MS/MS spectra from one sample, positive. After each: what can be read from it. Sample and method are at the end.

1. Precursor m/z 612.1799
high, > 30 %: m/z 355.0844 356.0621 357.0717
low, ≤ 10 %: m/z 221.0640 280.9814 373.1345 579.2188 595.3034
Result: Reads as siloxane background ion. A better scan would help confirm this. tR 0.2 min.

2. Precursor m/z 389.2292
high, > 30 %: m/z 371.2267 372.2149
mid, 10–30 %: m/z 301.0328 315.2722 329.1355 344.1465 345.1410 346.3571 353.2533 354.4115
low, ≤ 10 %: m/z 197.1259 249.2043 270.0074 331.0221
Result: Best ion formula, uncertain: C21H34NaO5+. Some main peaks are unassigned, so the spectrum may be mixed. tR 0.5 min.

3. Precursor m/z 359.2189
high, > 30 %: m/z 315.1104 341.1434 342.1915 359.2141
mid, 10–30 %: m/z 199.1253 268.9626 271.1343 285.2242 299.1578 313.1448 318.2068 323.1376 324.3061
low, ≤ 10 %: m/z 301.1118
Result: Losses from the precursor: NH3 to 342.1915. tR 0.6 min.

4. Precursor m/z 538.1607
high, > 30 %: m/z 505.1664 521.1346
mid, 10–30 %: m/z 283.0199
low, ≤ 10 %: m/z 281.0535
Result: Tentative formulas, best first: C25H29N3NaO7S+ 0.19. Losses from the precursor: NH3 to 521.1346. tR 0.2 min.

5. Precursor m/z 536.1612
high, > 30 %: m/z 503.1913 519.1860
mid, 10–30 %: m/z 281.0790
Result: Reads as siloxane background ion. A better scan would help confirm this. tR 0.1 min.

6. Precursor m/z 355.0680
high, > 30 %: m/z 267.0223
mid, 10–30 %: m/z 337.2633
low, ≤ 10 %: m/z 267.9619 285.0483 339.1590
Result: Reads as siloxane background ion. A better scan would help confirm this. tR 0.0 min.

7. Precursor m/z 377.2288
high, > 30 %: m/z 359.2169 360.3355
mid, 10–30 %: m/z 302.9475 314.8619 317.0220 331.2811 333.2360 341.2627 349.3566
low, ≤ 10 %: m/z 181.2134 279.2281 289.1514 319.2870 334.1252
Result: Best ion formula, uncertain: C20H34NaO5+. tR 0.5 min.

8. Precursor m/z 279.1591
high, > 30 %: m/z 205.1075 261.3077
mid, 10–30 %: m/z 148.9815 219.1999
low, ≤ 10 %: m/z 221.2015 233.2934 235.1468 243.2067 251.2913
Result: Ion formula C16H23O4+; adduct and structure open. A better scan would help confirm this. Some main peaks are unassigned, so the spectrum may be mixed. tR 0.4 min.

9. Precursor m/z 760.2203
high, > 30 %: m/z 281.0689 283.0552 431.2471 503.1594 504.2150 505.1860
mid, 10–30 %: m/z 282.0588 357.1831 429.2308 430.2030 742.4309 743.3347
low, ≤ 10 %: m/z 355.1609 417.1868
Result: Reads as siloxane background ion. A better scan would help confirm this. tR 0.4 min.

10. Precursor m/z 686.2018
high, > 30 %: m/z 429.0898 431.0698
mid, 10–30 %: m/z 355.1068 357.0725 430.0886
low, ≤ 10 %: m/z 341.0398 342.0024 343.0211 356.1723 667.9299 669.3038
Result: Reads as siloxane background ion. A better scan would help confirm this. tR 0.4 min.

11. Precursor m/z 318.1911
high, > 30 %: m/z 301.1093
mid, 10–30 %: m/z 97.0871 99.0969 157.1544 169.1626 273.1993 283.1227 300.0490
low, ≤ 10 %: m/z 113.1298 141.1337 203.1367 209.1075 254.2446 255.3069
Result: Ion formula C15H28NO6+; adduct and structure open. A better scan would help confirm this. Some main peaks are unassigned, so the spectrum may be mixed. tR 0.3 min.

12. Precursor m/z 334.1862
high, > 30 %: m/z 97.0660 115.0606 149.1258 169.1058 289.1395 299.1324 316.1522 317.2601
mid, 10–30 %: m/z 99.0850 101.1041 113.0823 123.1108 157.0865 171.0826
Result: Small ions: 157.0865 C8H13O3+. tR 0.3 min.

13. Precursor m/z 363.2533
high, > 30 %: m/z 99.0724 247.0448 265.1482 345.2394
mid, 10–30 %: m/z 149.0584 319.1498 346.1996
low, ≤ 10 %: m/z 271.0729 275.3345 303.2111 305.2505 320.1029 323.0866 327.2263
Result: Best ion formula, uncertain: C22H35O4+. Some main peaks are unassigned, so the spectrum may be mixed. tR 0.6 min.

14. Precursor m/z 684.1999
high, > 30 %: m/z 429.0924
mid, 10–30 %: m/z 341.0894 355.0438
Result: Reads as siloxane background ion. A better scan would help confirm this. tR 0.2 min.

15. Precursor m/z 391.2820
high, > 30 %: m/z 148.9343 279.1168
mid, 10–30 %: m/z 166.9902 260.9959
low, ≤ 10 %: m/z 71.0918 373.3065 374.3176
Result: Best ion formula, uncertain: C24H39O4+. A better scan would help confirm this. Some main peaks are unassigned, so the spectrum may be mixed. tR 0.1 min.

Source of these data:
Organism or sample type: Homo sapiens
MS platform: LTQ Orbitrap Velos
This injection: time: 36 h; treatment: icMERS-CoV infection; material: primary lung fibroblasts; method: lipidomics LC-MS/MS, HSST3 column, positive mode
Study: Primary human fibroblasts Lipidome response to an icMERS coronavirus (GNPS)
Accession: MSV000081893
